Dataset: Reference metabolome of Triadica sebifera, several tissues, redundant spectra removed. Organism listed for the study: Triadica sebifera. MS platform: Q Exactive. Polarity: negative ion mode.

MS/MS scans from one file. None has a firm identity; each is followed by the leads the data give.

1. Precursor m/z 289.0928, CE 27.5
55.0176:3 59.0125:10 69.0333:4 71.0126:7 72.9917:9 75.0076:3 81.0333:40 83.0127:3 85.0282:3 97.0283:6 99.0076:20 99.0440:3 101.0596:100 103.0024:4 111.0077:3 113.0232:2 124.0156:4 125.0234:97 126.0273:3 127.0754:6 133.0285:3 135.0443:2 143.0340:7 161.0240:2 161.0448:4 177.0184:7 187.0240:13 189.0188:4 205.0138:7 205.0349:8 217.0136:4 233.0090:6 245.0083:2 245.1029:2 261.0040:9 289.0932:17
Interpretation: The ion is C12H17O8-.

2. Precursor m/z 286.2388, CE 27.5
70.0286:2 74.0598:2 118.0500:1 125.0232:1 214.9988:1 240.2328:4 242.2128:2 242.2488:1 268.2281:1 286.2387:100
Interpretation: Mass differences fit H2O to 268.2281, CO2 to 242.2488, CH2O2 to 240.2328.

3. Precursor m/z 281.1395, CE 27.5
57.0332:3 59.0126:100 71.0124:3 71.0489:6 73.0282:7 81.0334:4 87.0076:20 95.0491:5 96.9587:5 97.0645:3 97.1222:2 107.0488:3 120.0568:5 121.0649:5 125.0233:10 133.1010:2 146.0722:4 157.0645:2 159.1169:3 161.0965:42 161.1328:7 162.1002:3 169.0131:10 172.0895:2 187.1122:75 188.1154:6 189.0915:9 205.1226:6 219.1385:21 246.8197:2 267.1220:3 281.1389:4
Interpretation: Ion formula probably C15H21O5-. This spectrum alone may not be enough to confirm it.

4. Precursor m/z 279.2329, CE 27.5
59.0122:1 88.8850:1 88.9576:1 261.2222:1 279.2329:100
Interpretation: The ion is C18H31O2-.

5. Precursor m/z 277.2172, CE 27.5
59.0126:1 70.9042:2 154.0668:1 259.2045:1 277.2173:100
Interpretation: Likely formula C18H30O2 ([M-H]-, ion C18H29O2-).

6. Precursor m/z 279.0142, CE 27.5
75.0227:5 91.0178:23 93.0334:4 95.0127:4 103.0179:5 108.0207:9 109.0284:9 119.0127:27 121.0283:7 131.0128:14 135.0443:5 137.0235:4 147.0078:78 148.0159:19 151.0389:4 159.0078:11 163.0030:5 163.0390:5 175.0029:61 176.0107:60 177.0175:8 179.0341:11 190.0267:8 190.9975:6 191.0342:19[C10H7O4- (loss of C2O4)] 192.0052:7 193.0133:4 202.9980:73 207.0293:13[C10H7O5- (loss of C2O3)] 218.9925:8 221.0086:28 235.0245:74[C11H7O6- (loss of CO2)] 236.0284:4 246.9882:80 247.9919:6 279.0146:100[C12H7O8- precursor]
Interpretation: Ion formula probably C12H7O8-. Confidence 0.82.
Ranked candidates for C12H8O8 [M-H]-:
7-hydroxy-5-methoxy-2-oxochromene-3,6-dicarboxylic acid, COc1c(C(=O)O)c(O)cc2oc(=O)c(C(=O)O)cc12 (0.12)
COC(=O)c1ccc(O)c2c1C(=O)C(C(=O)O)OC2=O (in silico) (0.04)
something else (0.84)

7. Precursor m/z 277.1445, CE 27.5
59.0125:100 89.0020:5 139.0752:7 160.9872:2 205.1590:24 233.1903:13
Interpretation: Ion formula probably C16H21O4-. This spectrum alone may not be enough to confirm it.

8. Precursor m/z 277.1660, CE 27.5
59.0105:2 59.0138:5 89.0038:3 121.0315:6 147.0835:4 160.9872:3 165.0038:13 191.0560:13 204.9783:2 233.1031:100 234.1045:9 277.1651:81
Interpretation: Candidate ion formulas, none certain: C13H25O6- 0.71. Top candidate: [M-H]- of C13H26O6. Under C13H25O6-: peaks explained: 233.1031 C10H17O6-, 191.0560 C7H11O6-, 59.0138 C2H3O2-.

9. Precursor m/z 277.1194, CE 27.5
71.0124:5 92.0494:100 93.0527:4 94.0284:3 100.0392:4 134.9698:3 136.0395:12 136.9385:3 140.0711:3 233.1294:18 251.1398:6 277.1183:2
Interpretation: Ion formula probably C14H17N2O4-.

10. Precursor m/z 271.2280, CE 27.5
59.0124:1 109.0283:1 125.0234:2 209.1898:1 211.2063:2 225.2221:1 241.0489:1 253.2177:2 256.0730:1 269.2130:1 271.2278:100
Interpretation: Ion formula probably C16H31O3-. This spectrum alone may not be enough to confirm it.

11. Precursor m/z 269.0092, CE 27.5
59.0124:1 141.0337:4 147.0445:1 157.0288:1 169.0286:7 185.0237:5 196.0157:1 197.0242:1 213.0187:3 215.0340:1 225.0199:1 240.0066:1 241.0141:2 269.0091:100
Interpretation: Mass differences fit CO to 241.0141, CO2 to 225.0199.

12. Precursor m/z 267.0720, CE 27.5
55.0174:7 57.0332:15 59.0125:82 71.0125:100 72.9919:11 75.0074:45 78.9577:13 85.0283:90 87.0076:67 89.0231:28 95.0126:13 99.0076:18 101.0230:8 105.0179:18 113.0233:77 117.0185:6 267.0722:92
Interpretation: Ion formula probably C9H15O9-. This spectrum alone may not be enough to confirm it.

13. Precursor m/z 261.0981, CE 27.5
57.0333:15 69.0333:4 71.0126:3 85.0282:17 97.0283:4 101.0596:50 109.0155:2 113.0235:7 115.0390:15 146.0603:3 159.0291:100[C6H7O5-] 160.0326:3 161.0239:4[C9H5O3-]
Interpretation: Ion formula probably C11H17O7-. Confidence 0.82.

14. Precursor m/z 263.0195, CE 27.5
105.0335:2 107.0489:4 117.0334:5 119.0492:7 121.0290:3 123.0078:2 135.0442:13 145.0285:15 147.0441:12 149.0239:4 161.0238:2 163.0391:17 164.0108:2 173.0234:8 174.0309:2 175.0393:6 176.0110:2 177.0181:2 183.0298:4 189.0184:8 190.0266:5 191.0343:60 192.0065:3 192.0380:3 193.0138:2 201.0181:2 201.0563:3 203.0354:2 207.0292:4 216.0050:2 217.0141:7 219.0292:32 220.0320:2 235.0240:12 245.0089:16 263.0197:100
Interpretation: Mass differences fit H2O to 245.0089, CO to 235.0240, CO2 to 219.0292, C2H2O3 to 189.0184.

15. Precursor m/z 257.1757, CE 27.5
71.0499:1 83.0489:1 195.1748:53[C13H23O- (loss of CH2O3)] 196.1783:5 213.1849:1 239.1649:46[C14H23O3- (loss of H2O)] 240.1689:3 257.1757:100[C14H25O4- precursor]
Interpretation: Probably FA 14:1;O2, C14H26O4, as [M-H]-. Confidence 0.75.
